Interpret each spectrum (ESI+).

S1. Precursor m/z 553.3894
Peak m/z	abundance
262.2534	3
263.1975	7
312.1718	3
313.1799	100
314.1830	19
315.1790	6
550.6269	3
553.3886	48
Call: Likely formula C30H58O5S ([M+Na]+, ion C30H58NaO5S+). Confidence 0.71. Retention 589 s.
Chance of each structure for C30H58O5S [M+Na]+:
- Didodecyl 3,3'-sulphinylbispropionate, CCCCCCCCCCCCOC(=O)CC[S+]([O-])CCC(=O)OCCCCCCCCCCCC, p=0.37
- none of these, p=0.63
Annotated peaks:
- 553.3886 C30H58NaO5S+ (precursor)
- 313.1799 C15H30NaO3S+
- 263.1975 C15H28NaO2+

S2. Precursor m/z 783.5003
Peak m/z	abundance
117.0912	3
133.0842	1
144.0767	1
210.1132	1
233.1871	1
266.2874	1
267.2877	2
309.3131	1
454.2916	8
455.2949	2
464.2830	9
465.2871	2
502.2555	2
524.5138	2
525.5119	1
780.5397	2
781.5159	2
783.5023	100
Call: Tentative composition C44H72NaO10+. This scan alone may not settle the call. Retention 552 s.

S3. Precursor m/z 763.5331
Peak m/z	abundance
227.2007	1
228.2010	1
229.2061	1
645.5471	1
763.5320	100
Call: Ion formula C42H76NaO10+; adduct and structure open. Another ion of the same compound would help confirm this. Retention 568 s.

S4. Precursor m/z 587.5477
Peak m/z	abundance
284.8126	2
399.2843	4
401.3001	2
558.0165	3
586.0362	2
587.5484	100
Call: Ion formula C36H72N2NaO2+; adduct and structure open. Another ion of the same compound would help confirm this. Retention 562 s.

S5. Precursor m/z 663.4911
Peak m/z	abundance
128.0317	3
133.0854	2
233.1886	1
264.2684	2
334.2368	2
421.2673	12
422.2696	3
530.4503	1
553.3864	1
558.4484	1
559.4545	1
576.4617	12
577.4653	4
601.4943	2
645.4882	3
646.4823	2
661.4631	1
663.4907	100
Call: Tentatively Topostin D (D640), CCCCCCCCCCCCCC(CC(=O)NCC(=O)NC(CO)C(=O)O)OC(=O)CCCCCCCCCCCC(C)C or a related isomer (C36H68N2O7, [M+Na]+). Class: Carboxylic acids and derivatives. Confidence 0.52. Retention 590 s.
Chance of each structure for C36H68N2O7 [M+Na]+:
- CC(C)CCCCCCCCCCCC(=O)OC(CCCCCCCCCCC(C)C)CC(=O)NCC(=O)NC(CO)C(=O)O, p=0.30
- Topostin D (D640), CCCCCCCCCCCCCC(CC(=O)NCC(=O)NC(CO)C(=O)O)OC(=O)CCCCCCCCCCCC(C)C, p=0.11
- NAGlySer 15:0/16:0, CCCCCCCCCCCCCCC(=O)OC(CCCCCCCC)CCCCCCC(=O)NCC(=O)NC(CO)C(=O)O, p=0.04
- CC(C)CCCCCCCCCCCC(CC(=O)NCC(=O)NC(CO)C(=O)O)OC(=O)CCCCCCCCCCC(C)C (in silico), p=0.03
- none of these, p=0.52
Annotated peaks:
- 663.4907 C36H68N2NaO7+ (precursor)
- 576.4617 C35H62NO5+ (CH6NNaO2 lost)
- 559.4545 C32H63O7+
- 530.4503 C32H61NNaO3+
- 421.2673 C21H38N2NaO5+
- 334.2368 C20H32NO3+
- 264.2684 C18H34N+
- 233.1886 C16H25O+
- 128.0317 C3H7NNaO3+

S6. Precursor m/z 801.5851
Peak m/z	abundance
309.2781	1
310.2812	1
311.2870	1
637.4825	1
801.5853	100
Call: Tentative composition C46H82NaO9+. Another ion of the same compound would help confirm this. Retention 624 s.

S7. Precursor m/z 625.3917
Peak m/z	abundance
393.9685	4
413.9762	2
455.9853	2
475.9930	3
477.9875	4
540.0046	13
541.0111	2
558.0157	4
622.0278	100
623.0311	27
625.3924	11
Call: Tentative composition C32H58NaO10+. Another ion of the same compound would help confirm this. Some main peaks are unassigned, so the spectrum may be mixed. Retention 550 s.

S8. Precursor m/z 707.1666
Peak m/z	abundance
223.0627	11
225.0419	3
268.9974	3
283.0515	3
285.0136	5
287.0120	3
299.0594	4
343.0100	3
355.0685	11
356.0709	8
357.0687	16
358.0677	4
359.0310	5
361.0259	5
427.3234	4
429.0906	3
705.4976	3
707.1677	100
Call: Likely siloxane background ion. This scan alone may not settle the call. Confidence 0.93. Retention 557 s.

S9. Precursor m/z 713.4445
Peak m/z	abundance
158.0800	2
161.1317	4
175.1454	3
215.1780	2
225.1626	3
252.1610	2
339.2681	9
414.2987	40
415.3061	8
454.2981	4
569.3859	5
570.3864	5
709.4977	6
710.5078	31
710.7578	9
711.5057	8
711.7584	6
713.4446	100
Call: Tentative composition C36H66NaO12+. Another ion of the same compound would help confirm this. Retention 593 s.

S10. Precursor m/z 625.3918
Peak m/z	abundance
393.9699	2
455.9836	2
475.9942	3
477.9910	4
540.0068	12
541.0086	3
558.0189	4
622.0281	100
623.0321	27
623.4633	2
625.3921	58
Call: Ion formula C32H58NaO10+; adduct and structure open. Another ion of the same compound would help confirm this. Some main peaks are unassigned, so the spectrum may be mixed. Retention 624 s.

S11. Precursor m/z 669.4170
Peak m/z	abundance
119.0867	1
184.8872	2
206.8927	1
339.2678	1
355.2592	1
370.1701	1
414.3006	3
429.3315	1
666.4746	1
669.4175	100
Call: Tentative composition C34H62NaO11+. Another ion of the same compound would help confirm this. Retention 586 s.

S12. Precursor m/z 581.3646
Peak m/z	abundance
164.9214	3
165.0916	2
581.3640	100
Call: Tentative composition C40H45N4+. This scan alone may not settle the call. Retention 547 s.

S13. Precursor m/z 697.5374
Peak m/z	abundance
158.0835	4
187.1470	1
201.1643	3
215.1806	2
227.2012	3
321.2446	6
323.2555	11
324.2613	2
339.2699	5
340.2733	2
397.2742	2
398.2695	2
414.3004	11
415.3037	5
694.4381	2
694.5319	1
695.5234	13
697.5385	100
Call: Tentative composition C42H74NaO6+. Retention 575 s.

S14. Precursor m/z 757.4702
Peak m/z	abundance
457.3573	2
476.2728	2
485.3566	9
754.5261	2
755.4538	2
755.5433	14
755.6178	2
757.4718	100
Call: Tentative composition C38H70NaO13+. Another ion of the same compound would help confirm this. Retention 615 s.

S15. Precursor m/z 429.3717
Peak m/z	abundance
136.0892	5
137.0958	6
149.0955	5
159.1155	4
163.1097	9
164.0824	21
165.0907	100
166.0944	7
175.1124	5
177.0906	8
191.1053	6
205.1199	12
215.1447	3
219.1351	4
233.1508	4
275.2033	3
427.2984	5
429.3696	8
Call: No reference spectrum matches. Ranked ion formulas (unconfirmed): C29H49O2+ 0.82. The first would be C29H48O2 as [M+H]+. If C29H49O2+: main product ions: 191.1053 C12H15O2+, 177.0906 C11H13O2+, 165.0907 C10H13O2+, 159.1155 C12H15+, 149.0955 C10H13O+, 137.0958 C9H13O+. Retention 618 s.

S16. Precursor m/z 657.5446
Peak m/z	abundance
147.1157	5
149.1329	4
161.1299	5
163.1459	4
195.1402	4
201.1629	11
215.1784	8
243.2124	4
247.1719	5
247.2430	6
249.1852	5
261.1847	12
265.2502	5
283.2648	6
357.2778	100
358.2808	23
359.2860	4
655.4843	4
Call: Likely formula C42H72O5 ([M+H]+, ion C42H73O5+). Class: Steroids and steroid derivatives. Confidence 0.82. Retention 563 s.
Chance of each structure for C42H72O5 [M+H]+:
- CCCCCCCCC=CCCCCCCCC(=O)OC1CCC2(C)C(CCC3C2CC(O)C2(C)C(C(C)CCC(=O)O)CCC32)C1, p=0.30
- CCCCCCCCC=CCCCCCCCC(=O)OC1CCC2(C)C(C1)CC(O)C1C2CCC2(C)C(C(C)CCC(=O)O)CCC12 (in silico), p=0.07
- none of these, p=0.63
Annotated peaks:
- 357.2778 C24H37O2+
- 265.2502 C18H33O+
- 261.1847 C17H25O2+
- 249.1852 C16H25O2+
- 215.1784 C16H23+
- 201.1629 C15H21+
- 147.1157 C11H15+

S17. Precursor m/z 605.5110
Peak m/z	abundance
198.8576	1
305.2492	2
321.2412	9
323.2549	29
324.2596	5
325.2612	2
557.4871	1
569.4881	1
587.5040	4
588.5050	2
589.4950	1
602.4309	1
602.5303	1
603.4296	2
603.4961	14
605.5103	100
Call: Likely formula C36H70O5 ([M+Na]+, ion C36H70NaO5+). Another ion of the same compound would help confirm this. Confidence 0.84. Retention 611 s.
Annotated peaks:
- 605.5103 C36H70NaO5+ (precursor)
- 323.2549 C18H36NaO3+
- 321.2412 C20H33O3+

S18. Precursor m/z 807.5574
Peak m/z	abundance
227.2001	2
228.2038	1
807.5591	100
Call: Tentatively CCCCCCCCCCCC(=O)OCCOCCOCCOCCOCCOCCOCCOCCOCCOc1ccc(CCCCCCCC)cc1 or a related isomer (C44H80O11, [M+Na]+). Another ion of the same compound would help confirm this. Confidence 0.69. Retention 565 s.
Annotated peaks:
- 807.5591 C44H80NaO11+ (precursor)
- 227.2001 C14H27O2+

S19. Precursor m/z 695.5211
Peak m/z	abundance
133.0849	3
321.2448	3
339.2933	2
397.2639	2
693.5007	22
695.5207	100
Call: Tentative composition C42H72NaO6+. This scan alone may not settle the call. Retention 562 s.

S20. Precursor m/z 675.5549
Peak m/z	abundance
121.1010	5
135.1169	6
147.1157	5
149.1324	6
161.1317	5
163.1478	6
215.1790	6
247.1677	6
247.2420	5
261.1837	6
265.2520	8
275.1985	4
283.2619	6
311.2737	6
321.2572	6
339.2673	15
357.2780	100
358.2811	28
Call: Likely formula C42H74O6 ([M+H]+, ion C42H75O6+). Class: Steroids and steroid derivatives. Confidence 0.88. Retention 575 s.
Chance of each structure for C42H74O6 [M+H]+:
- CCCCCCC(O)CCCCCCCCCCC(=O)OC1CCC2(C)C(CCC3C2CC(O)C2(C)C(C(C)CCC(=O)O)CCC32)C1 (in silico), p=0.08
- CCCCCCC(O)CCCCCCCCCCC(=O)OC1CCC2(C)C(C1)CC(O)C1C2CCC2(C)C(C(C)CCC(=O)O)CCC12 (in silico), p=0.06
- none of these, p=0.86
Annotated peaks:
- 357.2780 C24H37O2+
- 339.2673 C24H35O+
- 321.2572 C24H33+
- 311.2737 C23H35+
- 283.2619 C18H35O2+
- 275.1985 C18H27O2+
- 265.2520 C18H33O+
- 261.1837 C17H25O2+
- 247.2420 C18H31+
- 247.1677 C16H23O2+
- 215.1790 C16H23+
- 163.1478 C12H19+
- 161.1317 C12H17+
- 149.1324 C11H17+
- 147.1157 C11H15+
- 135.1169 C10H15+
- 121.1010 C9H13+

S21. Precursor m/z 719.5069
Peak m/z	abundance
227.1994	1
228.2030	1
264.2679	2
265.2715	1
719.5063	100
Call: Ion formula C40H72NaO9+; adduct and structure open. Another ion of the same compound would help confirm this. Retention 570 s.

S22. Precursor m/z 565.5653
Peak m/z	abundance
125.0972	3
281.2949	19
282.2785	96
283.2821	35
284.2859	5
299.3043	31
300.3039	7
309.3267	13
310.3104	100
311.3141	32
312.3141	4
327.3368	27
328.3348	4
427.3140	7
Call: [M+H]+ of C36H72N2O2; probably N-[2-(hexadecanoylamino)ethyl]octadecanamide, CCCCCCCCCCCCCCCCCC(=O)NCCNC(=O)CCCCCCCCCCCCCCC or a near isomer. Class: Fatty Acyls. Confidence 0.73. Retention 559 s.
Chance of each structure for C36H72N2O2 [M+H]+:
- N-[2-(hexadecanoylamino)ethyl]octadecanamide, CCCCCCCCCCCCCCCCCC(=O)NCCNC(=O)CCCCCCCCCCCCCCC, p=0.73
- none of these, p=0.27
Annotated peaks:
- 327.3368 C20H43N2O+
- 310.3104 C20H40NO+
- 309.3267 C20H41N2+
- 299.3043 C18H39N2O+
- 282.2785 C18H36NO+
- 281.2949 C18H37N2+

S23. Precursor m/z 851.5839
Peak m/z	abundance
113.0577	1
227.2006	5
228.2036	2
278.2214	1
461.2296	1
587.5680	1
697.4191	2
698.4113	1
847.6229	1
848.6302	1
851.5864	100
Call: Ion formula C46H84NaO12+; adduct and structure open. Another ion of the same compound would help confirm this. Retention 563 s.

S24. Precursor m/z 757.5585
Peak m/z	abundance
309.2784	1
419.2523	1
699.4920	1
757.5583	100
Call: Ion formula C44H78NaO8+; adduct and structure open. Another ion of the same compound would help confirm this. Retention 627 s.

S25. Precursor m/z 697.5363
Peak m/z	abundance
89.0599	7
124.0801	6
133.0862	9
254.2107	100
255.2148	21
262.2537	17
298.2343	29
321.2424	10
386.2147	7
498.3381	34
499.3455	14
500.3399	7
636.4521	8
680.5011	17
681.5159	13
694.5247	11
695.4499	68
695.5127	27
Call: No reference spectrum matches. No confident formula. By mass alone: 133.0862 C6H13O3+, 89.0599 C4H9O2+. Retention 549 s.

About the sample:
Species: Homo sapiens
Mass spectrometer: maXis
Preparation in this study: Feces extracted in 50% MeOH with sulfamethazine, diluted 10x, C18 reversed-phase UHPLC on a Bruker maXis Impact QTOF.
Sample metadata: treatment: with buffer; material: feces; method: C18 RP-UHPLC, Bruker maXis Impact; extract: 50% methanol; clinical group: HIV infection with opioid and methamphetamine addiction
Study: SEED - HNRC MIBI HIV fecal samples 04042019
Tags: CMI, SEED, HIV, fecal, Human
Accession: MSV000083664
